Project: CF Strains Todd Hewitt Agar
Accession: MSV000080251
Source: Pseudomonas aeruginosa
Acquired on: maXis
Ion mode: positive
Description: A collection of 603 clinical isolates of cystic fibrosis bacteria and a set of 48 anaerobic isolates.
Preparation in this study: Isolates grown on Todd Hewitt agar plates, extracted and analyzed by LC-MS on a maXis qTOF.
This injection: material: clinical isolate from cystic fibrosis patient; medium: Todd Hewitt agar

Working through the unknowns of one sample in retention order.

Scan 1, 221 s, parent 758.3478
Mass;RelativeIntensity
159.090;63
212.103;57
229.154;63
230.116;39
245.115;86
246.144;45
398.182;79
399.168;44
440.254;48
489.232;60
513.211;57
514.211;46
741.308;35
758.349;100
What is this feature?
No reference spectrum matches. Formula candidates: C38H52N3O13+, score 0.12.

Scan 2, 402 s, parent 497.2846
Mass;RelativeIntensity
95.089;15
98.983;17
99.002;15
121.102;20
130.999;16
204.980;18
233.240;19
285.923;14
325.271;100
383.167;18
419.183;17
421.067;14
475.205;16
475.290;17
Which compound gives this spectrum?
Ion formula probably C23H46O9P+. This scan alone may not settle the call. Some main peaks are unassigned, so the spectrum may be mixed.

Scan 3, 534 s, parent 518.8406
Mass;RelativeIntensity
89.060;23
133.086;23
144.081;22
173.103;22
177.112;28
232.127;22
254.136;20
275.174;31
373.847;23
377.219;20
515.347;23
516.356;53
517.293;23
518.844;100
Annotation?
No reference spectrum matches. No confident formula. Small ions: 144.081 C10H10N+, 89.060 C4H9O2+. Commonly read as 89.060 (polyethylene glycol unit), though other structures fit.

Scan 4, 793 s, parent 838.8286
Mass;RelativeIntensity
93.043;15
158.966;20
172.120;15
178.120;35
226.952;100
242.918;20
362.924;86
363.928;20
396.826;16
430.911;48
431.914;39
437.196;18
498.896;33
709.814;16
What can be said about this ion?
Reads as salt cluster ion (C9H8O17F12P2Na7+). This scan alone may not settle the call.
